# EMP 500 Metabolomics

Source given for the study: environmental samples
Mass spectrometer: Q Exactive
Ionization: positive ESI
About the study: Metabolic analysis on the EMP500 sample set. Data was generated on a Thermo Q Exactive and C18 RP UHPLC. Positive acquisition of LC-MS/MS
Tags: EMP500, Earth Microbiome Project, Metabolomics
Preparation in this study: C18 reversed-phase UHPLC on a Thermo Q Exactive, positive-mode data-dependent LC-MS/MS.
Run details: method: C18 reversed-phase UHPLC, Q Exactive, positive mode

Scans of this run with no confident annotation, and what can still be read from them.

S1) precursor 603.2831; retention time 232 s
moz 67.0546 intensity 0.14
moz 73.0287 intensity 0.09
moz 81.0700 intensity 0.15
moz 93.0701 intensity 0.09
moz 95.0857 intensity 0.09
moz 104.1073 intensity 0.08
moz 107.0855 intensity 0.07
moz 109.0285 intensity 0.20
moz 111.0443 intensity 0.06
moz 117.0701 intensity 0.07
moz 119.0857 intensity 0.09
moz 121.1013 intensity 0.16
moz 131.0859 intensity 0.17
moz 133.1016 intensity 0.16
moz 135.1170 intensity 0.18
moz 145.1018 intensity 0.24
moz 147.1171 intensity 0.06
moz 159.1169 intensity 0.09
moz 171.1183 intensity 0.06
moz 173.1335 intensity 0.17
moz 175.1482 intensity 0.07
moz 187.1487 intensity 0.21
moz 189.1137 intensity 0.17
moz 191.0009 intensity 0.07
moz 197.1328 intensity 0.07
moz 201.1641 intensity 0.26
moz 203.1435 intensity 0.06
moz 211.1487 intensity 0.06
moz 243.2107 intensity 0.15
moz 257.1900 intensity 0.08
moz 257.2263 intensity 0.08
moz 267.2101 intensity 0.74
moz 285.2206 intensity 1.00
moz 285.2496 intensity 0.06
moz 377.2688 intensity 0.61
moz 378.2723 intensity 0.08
Tentatively the lipid SQMG 20:5 (C29H46O11S, [M+H]+). Estimated probability 0.70.
Annotated peaks: 377.2688 C23H37O4+; 285.2206 C20H29O+; 267.2101 C20H27+; 257.2263 C19H29+; 257.1900 C18H25O+; 243.2107 C18H27+; 211.1487 C16H19+; 203.1435 C14H19O+; 201.1641 C15H21+; 197.1328 C15H17+; 191.0009 C6H7O5S+; 187.1487 C14H19+; 175.1482 C13H19+; 173.1335 C13H17+; 159.1169 C12H15+; 147.1171 C11H15+; 145.1018 C11H13+; 135.1170 C10H15+; 133.1016 C10H13+; 131.0859 C10H11+; 121.1013 C9H13+; 119.0857 C9H11+; 117.0701 C9H9+; 111.0443 C6H7O2+; 109.0285 C6H5O2+; 107.0855 C8H11+; 95.0857 C7H11+; 93.0701 C7H9+; 81.0700 C6H9+; 73.0287 C3H5O2+; 67.0546 C5H7+

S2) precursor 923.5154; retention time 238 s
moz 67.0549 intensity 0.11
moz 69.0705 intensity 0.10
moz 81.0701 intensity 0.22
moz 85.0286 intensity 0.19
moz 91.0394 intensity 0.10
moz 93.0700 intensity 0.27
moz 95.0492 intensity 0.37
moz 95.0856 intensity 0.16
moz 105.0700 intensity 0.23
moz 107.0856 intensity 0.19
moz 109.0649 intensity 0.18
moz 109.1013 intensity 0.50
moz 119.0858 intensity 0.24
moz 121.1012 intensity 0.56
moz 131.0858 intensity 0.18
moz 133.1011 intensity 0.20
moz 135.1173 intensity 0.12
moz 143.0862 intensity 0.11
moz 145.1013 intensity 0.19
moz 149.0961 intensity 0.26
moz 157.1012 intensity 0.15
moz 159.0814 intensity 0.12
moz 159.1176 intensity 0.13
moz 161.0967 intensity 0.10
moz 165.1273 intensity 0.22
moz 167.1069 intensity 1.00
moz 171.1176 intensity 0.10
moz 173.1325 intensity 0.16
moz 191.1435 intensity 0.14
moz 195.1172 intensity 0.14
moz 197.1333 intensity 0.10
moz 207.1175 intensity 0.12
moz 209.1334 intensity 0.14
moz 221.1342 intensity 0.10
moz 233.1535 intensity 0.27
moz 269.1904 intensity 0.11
Low-mass fragments fit 173.1325 C13H17+, 171.1176 C13H15+, 159.1176 C12H15+, 157.1012 C12H13+, 145.1013 C11H13+, 143.0862 C11H11+, 135.1173 C10H15+, 133.1011 C10H13+, 131.0858 C10H11+, 121.1012 C9H13+, 119.0858 C9H11+, 109.1013 C8H13+, 109.0649 C7H9O+, 107.0856 C8H11+, 105.0700 C8H9+, 95.0856 C7H11+, 95.0492 C6H7O+, 93.0700 C7H9+, 91.0394 C3H7O3+, 85.0286 C4H5O2+, 81.0701 C6H9+, 69.0705 C5H9+, 67.0549 C5H7+.

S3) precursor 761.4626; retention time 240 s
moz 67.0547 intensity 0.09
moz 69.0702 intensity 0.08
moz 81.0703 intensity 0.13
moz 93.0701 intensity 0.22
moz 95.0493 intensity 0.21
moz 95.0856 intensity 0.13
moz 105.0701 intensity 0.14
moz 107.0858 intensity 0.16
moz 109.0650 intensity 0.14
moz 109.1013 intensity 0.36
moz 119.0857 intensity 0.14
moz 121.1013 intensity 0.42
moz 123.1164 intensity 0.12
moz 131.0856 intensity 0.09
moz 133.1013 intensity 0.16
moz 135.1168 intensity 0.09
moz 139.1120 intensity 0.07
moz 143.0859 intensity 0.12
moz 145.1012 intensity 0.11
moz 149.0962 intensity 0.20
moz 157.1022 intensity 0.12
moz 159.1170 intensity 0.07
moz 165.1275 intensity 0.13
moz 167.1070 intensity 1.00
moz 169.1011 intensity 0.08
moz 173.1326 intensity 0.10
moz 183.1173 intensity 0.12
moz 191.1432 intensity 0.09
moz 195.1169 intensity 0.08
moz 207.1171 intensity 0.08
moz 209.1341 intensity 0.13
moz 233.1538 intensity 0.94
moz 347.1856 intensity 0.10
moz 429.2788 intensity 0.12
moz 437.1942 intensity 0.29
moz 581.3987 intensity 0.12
Precursor loses C6H12O6 to 581.3987. Low-mass fragments fit 173.1326 C13H17+, 169.1011 C13H13+, 159.1170 C12H15+, 145.1012 C11H13+, 143.0859 C11H11+, 139.1120 C9H15O+, 135.1168 C10H15+, 133.1013 C10H13+, 131.0856 C10H11+, 123.1164 C9H15+, 121.1013 C9H13+, 119.0857 C9H11+, 109.1013 C8H13+, 109.0650 C7H9O+, 107.0858 C8H11+, 105.0701 C8H9+, 95.0856 C7H11+, 95.0493 C6H7O+, 93.0701 C7H9+, 81.0703 C6H9+, 69.0702 C5H9+, 67.0547 C5H7+.

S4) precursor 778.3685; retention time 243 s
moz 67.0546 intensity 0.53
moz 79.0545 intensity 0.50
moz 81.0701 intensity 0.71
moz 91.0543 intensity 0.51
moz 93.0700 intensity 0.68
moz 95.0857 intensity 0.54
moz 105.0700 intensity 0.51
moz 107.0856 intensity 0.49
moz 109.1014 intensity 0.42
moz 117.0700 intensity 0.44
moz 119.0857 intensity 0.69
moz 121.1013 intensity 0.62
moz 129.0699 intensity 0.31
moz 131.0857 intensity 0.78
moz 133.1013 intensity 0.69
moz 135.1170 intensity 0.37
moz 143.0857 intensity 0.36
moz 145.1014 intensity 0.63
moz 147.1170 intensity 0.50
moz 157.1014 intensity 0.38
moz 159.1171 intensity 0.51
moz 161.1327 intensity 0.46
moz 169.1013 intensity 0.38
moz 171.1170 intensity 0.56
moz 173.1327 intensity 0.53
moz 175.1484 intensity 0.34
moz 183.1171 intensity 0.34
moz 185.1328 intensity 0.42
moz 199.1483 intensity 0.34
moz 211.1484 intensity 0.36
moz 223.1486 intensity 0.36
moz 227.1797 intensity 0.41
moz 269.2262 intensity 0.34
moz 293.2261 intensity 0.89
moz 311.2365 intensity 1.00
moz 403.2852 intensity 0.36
Low-mass fragments fit 173.1327 C13H17+, 171.1170 C13H15+, 169.1013 C13H13+, 161.1327 C12H17+, 159.1171 C12H15+, 157.1014 C12H13+, 147.1170 C11H15+, 145.1014 C11H13+, 143.0857 C11H11+, 135.1170 C10H15+, 133.1013 C10H13+, 131.0857 C10H11+, 129.0699 C10H9+, 121.1013 C9H13+, 119.0857 C9H11+, 117.0700 C9H9+, 109.1014 C8H13+, 107.0856 C8H11+, 105.0700 C8H9+, 95.0857 C7H11+, 93.0700 C7H9+, 91.0543 C7H7+, 81.0701 C6H9+, 79.0545 C6H7+, 67.0546 C5H7+.

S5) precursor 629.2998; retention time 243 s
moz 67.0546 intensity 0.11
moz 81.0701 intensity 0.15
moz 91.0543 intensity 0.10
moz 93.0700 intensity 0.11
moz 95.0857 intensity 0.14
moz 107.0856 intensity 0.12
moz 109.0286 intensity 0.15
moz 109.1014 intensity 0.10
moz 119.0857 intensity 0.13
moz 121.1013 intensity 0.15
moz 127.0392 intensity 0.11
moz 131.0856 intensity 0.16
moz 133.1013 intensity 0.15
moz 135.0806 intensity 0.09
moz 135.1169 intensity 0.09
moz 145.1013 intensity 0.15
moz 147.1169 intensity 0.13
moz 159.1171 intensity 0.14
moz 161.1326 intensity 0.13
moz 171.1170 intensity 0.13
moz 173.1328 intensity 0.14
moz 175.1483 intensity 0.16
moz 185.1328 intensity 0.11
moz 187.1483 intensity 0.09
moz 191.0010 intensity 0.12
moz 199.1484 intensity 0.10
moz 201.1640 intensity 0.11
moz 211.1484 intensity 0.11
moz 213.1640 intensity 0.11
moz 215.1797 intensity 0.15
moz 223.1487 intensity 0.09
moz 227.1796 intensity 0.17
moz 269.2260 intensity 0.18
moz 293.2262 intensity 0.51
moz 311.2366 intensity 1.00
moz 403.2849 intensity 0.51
Tentatively the lipid SQMG 22:6 (C31H48O11S, [M+H]+). Estimated probability 0.51.
Annotated peaks: 403.2849 C25H39O4+; 311.2366 C22H31O+; 293.2262 C22H29+; 269.2260 C20H29+; 227.1796 C17H23+; 223.1487 C17H19+; 215.1797 C16H23+; 213.1640 C16H21+; 211.1484 C16H19+; 201.1640 C15H21+; 199.1484 C15H19+; 191.0010 C6H7O5S+; 187.1483 C14H19+; 185.1328 C14H17+; 175.1483 C13H19+; 173.1328 C13H17+; 171.1170 C13H15+; 161.1326 C12H17+; 159.1171 C12H15+; 147.1169 C11H15+; 145.1013 C11H13+; 135.1169 C10H15+; 135.0806 C9H11O+; 133.1013 C10H13+; 131.0856 C10H11+; 127.0392 C6H7O3+; 121.1013 C9H13+; 119.0857 C9H11+; 109.1014 C8H13+; 109.0286 C6H5O2+; 107.0856 C8H11+; 95.0857 C7H11+; 93.0700 C7H9+; 91.0543 C7H7+; 81.0701 C6H9+; 67.0546 C5H7+

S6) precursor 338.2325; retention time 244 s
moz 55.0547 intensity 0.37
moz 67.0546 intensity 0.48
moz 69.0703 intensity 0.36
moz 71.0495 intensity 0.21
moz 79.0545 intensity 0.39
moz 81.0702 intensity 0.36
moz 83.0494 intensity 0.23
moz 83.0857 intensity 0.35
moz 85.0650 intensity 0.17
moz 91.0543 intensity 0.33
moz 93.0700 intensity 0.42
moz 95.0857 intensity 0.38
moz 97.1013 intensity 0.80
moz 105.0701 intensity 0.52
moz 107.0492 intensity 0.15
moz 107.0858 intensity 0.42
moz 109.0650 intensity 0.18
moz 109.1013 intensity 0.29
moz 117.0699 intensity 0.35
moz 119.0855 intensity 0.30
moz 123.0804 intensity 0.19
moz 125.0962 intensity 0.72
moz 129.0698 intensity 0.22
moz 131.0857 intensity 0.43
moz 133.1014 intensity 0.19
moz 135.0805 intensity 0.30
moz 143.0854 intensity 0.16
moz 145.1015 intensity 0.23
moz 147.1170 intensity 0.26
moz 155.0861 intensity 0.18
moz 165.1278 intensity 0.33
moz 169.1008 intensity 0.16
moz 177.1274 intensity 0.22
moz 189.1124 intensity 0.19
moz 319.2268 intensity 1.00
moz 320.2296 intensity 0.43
Low-mass fragments fit 165.1278 C11H17O+, 147.1170 C11H15+, 145.1015 C11H13+, 133.1014 C10H13+, 131.0857 C10H11+, 129.0698 C10H9+, 125.0962 C8H13O+, 119.0855 C9H11+, 117.0699 C9H9+, 109.1013 C8H13+, 109.0650 C7H9O+, 107.0858 C8H11+, 105.0701 C8H9+, 97.1013 C7H13+, 95.0857 C7H11+, 93.0700 C7H9+, 91.0543 C7H7+, 85.0650 C5H9O+, 83.0857 C6H11+, 83.0494 C5H7O+, 81.0702 C6H9+, 79.0545 C6H7+, 71.0495 C4H7O+, 69.0703 C5H9+, 67.0546 C5H7+, 55.0547 C4H7+.

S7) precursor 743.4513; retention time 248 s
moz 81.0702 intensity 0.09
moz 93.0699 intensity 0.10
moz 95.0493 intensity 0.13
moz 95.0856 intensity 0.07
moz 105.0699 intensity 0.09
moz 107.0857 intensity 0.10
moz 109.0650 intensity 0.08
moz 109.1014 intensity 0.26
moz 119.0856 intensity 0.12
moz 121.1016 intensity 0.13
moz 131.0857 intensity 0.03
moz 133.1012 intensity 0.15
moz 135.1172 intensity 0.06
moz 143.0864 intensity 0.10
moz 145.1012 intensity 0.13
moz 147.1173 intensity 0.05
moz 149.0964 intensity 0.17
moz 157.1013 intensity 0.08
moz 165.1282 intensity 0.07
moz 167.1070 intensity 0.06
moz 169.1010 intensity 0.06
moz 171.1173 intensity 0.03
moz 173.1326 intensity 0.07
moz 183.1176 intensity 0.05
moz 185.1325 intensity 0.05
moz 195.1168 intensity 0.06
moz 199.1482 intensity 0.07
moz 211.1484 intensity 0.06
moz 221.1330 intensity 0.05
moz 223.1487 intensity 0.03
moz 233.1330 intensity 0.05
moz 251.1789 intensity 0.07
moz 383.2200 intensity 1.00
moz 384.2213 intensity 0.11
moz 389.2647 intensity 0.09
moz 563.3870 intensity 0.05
Low-mass fragments fit 173.1326 C13H17+, 169.1010 C13H13+, 165.1282 C11H17O+, 157.1013 C12H13+, 149.0964 C10H13O+, 147.1173 C11H15+, 145.1012 C11H13+, 143.0864 C11H11+, 135.1172 C10H15+, 133.1012 C10H13+, 121.1016 C9H13+, 119.0856 C9H11+, 109.1014 C8H13+, 109.0650 C7H9O+, 107.0857 C8H11+, 105.0699 C8H9+, 95.0856 C7H11+, 95.0493 C6H7O+, 93.0699 C7H9+, 81.0702 C6H9+.

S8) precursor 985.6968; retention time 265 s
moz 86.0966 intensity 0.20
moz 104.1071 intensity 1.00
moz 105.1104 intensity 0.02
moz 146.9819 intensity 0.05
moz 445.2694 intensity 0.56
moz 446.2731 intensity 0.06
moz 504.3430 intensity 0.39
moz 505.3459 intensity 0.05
Tentative composition C48H104N2NaO12P2+. Likely class: Glycerophospholipids. Estimated probability 0.84.
Annotated peaks: 104.1071 C5H14NO+; 86.0966 C5H12N+

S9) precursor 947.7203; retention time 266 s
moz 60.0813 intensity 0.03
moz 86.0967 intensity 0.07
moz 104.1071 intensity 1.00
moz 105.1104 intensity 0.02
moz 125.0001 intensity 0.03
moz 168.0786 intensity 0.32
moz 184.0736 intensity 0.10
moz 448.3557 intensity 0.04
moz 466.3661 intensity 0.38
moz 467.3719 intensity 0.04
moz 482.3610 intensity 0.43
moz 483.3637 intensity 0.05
Low-mass fragments fit 104.1071 C5H14NO+, 86.0967 C5H12N+.

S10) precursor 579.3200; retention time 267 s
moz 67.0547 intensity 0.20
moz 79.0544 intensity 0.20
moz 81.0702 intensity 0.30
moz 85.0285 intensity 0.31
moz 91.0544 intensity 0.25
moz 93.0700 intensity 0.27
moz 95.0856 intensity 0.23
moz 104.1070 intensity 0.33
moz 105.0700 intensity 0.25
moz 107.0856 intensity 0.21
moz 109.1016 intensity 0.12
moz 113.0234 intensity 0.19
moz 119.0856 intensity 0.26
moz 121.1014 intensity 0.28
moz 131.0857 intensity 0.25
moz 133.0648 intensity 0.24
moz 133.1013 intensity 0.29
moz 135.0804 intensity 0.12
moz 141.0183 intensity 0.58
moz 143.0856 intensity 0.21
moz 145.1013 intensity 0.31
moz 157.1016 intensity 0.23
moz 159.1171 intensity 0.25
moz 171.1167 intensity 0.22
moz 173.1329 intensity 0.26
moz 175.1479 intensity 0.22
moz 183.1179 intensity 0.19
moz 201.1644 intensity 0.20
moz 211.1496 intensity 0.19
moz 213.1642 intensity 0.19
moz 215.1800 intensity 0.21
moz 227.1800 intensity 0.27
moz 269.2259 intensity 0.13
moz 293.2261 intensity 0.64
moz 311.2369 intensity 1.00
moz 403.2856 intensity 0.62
Tentative composition C31H47O10+. Estimated probability 0.70.
Annotated peaks: 403.2856 C25H39O4+; 311.2369 C22H31O+; 293.2261 C22H29+; 269.2259 C20H29+; 227.1800 C17H23+; 215.1800 C16H23+; 213.1642 C16H21+; 201.1644 C15H21+; 183.1179 C14H15+; 175.1479 C13H19+; 173.1329 C13H17+; 171.1167 C13H15+; 159.1171 C12H15+; 157.1016 C12H13+; 145.1013 C11H13+; 143.0856 C11H11+; 141.0183 C6H5O4+; 135.0804 C9H11O+; 133.1013 C10H13+; 133.0648 C9H9O+; 131.0857 C10H11+; 121.1014 C9H13+; 119.0856 C9H11+; 113.0234 C5H5O3+; 109.1016 C8H13+; 107.0856 C8H11+; 105.0700 C8H9+; 95.0856 C7H11+; 93.0700 C7H9+; 91.0544 C7H7+; 85.0285 C4H5O2+; 81.0702 C6H9+; 79.0544 C6H7+; 67.0547 C5H7+

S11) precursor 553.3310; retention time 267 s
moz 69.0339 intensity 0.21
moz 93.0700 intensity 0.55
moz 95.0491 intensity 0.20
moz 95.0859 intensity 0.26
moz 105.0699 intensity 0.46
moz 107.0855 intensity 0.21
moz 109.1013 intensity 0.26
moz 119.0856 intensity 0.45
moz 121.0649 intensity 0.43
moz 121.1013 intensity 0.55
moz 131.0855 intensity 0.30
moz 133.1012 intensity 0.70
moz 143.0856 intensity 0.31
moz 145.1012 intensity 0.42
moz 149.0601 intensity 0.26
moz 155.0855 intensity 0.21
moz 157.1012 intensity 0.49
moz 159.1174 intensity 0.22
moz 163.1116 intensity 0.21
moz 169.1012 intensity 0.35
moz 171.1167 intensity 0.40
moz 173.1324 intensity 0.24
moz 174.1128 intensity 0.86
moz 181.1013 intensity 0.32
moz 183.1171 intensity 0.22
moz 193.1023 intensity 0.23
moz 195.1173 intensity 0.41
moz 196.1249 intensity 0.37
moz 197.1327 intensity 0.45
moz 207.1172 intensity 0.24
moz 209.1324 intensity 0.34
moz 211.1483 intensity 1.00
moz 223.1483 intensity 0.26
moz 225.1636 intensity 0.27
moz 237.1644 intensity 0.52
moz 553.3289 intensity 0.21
Low-mass fragments fit 174.1128 C8H16NO3+, 173.1324 C13H17+, 171.1167 C13H15+, 169.1012 C13H13+, 159.1174 C12H15+, 157.1012 C12H13+, 155.0855 C12H11+, 145.1012 C11H13+, 143.0856 C11H11+, 133.1012 C10H13+, 131.0855 C10H11+, 121.1013 C9H13+, 121.0649 C8H9O+, 119.0856 C9H11+, 109.1013 C8H13+, 107.0855 C8H11+, 105.0699 C8H9+, 95.0859 C7H11+, 93.0700 C7H9+, 69.0339 C4H5O+.

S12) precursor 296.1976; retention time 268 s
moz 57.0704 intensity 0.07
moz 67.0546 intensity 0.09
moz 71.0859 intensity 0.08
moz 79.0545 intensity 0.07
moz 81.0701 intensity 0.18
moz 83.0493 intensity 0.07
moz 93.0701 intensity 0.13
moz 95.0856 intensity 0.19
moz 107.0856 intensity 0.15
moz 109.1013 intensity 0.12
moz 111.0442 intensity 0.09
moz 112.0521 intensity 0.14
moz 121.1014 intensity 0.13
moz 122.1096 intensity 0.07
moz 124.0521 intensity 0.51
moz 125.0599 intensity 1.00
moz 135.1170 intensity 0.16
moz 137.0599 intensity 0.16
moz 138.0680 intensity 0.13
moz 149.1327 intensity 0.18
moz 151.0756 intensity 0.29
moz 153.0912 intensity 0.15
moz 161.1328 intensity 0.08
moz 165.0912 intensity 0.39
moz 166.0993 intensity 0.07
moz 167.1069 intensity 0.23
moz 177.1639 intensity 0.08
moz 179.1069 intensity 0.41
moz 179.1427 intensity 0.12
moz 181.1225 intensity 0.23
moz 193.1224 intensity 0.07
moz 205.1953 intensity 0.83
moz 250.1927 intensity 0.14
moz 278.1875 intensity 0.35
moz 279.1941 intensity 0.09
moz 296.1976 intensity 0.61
Precursor loses H2O to 278.1875, CH2O2 to 250.1927. Low-mass fragments fit 161.1328 C12H17+, 149.1327 C11H17+, 135.1170 C10H15+, 125.0599 C7H9O2+, 121.1014 C9H13+, 111.0442 C6H7O2+, 109.1013 C8H13+, 107.0856 C8H11+, 95.0856 C7H11+, 93.0701 C7H9+, 83.0493 C5H7O+, 81.0701 C6H9+, 79.0545 C6H7+, 71.0859 C5H11+, 67.0546 C5H7+, 57.0704 C4H9+.

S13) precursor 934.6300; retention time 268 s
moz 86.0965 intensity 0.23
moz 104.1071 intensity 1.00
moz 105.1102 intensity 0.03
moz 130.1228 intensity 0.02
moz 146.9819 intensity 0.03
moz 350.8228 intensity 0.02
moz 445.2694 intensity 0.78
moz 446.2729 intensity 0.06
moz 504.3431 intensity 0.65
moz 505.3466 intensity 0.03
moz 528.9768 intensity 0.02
Low-mass fragments fit 104.1071 C5H14NO+, 86.0965 C5H12N+.

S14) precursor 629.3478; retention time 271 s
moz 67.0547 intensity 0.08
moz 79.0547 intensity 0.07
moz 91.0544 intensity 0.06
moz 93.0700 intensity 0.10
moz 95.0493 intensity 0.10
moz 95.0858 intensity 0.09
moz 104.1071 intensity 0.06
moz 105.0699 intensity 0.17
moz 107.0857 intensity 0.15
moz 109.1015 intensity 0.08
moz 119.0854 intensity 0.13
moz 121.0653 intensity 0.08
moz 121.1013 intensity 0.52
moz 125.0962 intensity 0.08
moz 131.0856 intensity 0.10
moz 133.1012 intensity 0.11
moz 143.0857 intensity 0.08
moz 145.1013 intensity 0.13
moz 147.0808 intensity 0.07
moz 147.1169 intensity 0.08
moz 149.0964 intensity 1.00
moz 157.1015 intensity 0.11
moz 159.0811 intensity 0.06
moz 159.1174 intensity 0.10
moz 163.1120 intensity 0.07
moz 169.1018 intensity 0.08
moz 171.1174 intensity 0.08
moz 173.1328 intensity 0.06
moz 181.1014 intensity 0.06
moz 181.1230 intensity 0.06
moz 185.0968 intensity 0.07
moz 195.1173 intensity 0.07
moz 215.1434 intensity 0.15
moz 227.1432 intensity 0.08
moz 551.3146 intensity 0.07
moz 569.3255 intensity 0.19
Ranked ion formulas (unconfirmed): C39H49O7+ (100% of fragment height). Precursor loses C2H4O2 to 569.3255. Low-mass fragments fit 173.1328 C13H17+, 171.1174 C13H15+, 169.1018 C13H13+, 163.1120 C11H15O+, 159.1174 C12H15+, 157.1015 C12H13+, 149.0964 C10H13O+, 147.1169 C11H15+, 145.1013 C11H13+, 143.0857 C11H11+, 133.1012 C10H13+, 131.0856 C10H11+, 121.1013 C9H13+, 121.0653 C8H9O+, 119.0854 C9H11+, 109.1015 C8H13+, 107.0857 C8H11+, 105.0699 C8H9+, 104.1071 C5H14NO+, 95.0858 C7H11+, 95.0493 C6H7O+, 93.0700 C7H9+, 91.0544 C7H7+, 79.0547 C6H7+, 67.0547 C5H7+.

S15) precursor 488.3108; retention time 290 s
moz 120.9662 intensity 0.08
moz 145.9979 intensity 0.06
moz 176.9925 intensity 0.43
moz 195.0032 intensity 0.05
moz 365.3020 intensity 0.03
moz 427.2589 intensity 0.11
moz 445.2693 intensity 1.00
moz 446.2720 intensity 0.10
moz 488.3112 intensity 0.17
Probably LPE O-18:1, C23H48NO6P, as [M+Na]+. Estimated probability 0.72.
Annotated peaks: 488.3112 precursor; 445.2693 C21H43NaO6P+; 427.2589 C21H41NaO5P+; 195.0032 C3H9NaO6P+; 176.9925 C3H7NaO5P+; 145.9979 C2H6NNaO3P+
